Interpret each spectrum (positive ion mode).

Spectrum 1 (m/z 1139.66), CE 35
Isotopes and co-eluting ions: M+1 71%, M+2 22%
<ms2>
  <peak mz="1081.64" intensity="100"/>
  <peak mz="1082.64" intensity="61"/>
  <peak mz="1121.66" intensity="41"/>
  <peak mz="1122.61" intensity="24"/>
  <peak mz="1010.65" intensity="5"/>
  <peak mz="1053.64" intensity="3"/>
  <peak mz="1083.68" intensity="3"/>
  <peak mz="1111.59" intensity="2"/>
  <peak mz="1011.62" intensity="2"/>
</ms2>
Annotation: Tentatively Aureobasidin A, CCC(C)C1NC(=O)C2CCCN2C(=O)C(Cc2ccccc2)N(C)C(=O)C(Cc2ccccc2)NC(=O)C(C(C)C)N(C)C(=O)C(C(C)CC)OC(=O)C(C(C)(C)O)N(C)C(=O)C(CC(C)C)NC(=O)C(C(C)C)N(C)C1=O or a related isomer (C60H92N8O11, [M+K]+). Another ion of the same compound would help confirm this. Estimated probability 0.66. Retention time: 3331 s.

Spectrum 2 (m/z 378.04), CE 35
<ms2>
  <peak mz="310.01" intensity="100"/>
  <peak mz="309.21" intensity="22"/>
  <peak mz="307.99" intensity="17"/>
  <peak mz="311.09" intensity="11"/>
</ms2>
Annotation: Likely inorganic or metal-containing ion. This scan alone may not settle the call. Estimated probability 0.78. Retention time: 3270 s.

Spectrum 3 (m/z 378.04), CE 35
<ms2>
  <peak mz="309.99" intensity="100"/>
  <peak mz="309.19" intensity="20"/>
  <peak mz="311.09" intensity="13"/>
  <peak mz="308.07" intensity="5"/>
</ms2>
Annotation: Likely inorganic or metal-containing ion. This scan alone may not settle the call. Estimated probability 0.78. Retention time: 3265 s.

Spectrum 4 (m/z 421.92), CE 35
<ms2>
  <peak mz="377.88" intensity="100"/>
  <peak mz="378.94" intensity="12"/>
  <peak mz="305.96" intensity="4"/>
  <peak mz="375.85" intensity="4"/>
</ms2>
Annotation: Likely inorganic or metal-containing ion. Estimated probability 0.65. Retention time: 3320 s.

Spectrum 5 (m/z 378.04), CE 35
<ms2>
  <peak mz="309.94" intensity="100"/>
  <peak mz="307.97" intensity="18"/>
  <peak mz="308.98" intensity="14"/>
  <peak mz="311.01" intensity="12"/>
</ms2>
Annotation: Likely inorganic or metal-containing ion. Estimated probability 0.80. Retention time: 3256 s.

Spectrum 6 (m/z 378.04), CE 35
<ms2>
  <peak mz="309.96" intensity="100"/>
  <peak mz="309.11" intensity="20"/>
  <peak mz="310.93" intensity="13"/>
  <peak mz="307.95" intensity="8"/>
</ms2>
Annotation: Likely inorganic or metal-containing ion. Estimated probability 0.80. Retention time: 3273 s.

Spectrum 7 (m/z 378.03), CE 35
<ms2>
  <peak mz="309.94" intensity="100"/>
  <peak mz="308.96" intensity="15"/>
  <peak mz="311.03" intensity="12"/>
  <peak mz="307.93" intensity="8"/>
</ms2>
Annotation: Likely inorganic or metal-containing ion. Estimated probability 0.80. Retention time: 3252 s.

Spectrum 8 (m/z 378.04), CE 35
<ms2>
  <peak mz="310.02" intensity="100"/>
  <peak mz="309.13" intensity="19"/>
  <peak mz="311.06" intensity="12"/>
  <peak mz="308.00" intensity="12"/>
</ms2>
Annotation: Likely inorganic or metal-containing ion. This scan alone may not settle the call. Estimated probability 0.78. Retention time: 3251 s.

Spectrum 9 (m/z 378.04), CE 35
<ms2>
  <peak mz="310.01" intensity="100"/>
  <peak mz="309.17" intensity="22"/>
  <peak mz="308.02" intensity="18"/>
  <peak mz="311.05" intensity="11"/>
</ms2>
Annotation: Likely inorganic or metal-containing ion. This scan alone may not settle the call. Estimated probability 0.78. Retention time: 3260 s.

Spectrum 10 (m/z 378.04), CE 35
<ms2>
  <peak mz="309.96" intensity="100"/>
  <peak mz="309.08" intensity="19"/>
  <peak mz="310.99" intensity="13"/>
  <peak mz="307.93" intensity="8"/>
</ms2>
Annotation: Likely inorganic or metal-containing ion. This scan alone may not settle the call. Estimated probability 0.78. Retention time: 3254 s.

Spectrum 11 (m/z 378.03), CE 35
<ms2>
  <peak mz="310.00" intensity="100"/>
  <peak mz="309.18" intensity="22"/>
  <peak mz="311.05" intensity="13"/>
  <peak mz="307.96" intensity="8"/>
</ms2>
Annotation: Likely inorganic or metal-containing ion. This scan alone may not settle the call. Estimated probability 0.78. Retention time: 3248 s.

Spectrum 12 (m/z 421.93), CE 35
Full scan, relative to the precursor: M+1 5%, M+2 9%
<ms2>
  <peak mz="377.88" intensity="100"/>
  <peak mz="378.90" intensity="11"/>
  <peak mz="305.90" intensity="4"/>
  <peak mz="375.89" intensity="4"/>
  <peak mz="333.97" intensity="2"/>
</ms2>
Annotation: Likely inorganic or metal-containing ion. Estimated probability 0.65. Retention time: 3318 s.

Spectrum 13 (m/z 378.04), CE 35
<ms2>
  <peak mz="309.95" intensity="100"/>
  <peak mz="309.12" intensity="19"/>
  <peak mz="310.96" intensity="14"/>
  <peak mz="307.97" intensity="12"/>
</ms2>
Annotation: Likely inorganic or metal-containing ion. This scan alone may not settle the call. Estimated probability 0.78. Retention time: 3253 s.

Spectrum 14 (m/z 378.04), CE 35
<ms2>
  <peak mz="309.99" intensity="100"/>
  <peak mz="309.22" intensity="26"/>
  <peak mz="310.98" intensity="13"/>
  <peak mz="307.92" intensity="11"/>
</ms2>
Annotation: Likely inorganic or metal-containing ion. This scan alone may not settle the call. Estimated probability 0.78. Retention time: 3266 s.

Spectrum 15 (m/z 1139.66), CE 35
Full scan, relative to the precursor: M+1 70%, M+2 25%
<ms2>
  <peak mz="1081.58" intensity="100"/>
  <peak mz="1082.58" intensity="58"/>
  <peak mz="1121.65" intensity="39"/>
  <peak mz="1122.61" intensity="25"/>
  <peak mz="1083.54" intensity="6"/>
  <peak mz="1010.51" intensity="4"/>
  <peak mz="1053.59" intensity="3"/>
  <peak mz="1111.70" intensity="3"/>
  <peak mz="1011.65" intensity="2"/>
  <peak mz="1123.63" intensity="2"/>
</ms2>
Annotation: Tentatively Aureobasidin A, CCC(C)C1NC(=O)C2CCCN2C(=O)C(Cc2ccccc2)N(C)C(=O)C(Cc2ccccc2)NC(=O)C(C(C)C)N(C)C(=O)C(C(C)CC)OC(=O)C(C(C)(C)O)N(C)C(=O)C(CC(C)C)NC(=O)C(C(C)C)N(C)C1=O or a related isomer (C60H92N8O11, [M+K]+). Another ion of the same compound would help confirm this. Estimated probability 0.60. Retention time: 3331 s.

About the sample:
Listed for the study as a whole: Arabidopsis thaliana, blank sample
MS platform: LTQ-FT (Thermo Fisher Scientific)
Run details: organism: Arabidopsis thaliana; genotype: wild-type; ecotype: Col-0; tissue: leaf
Title: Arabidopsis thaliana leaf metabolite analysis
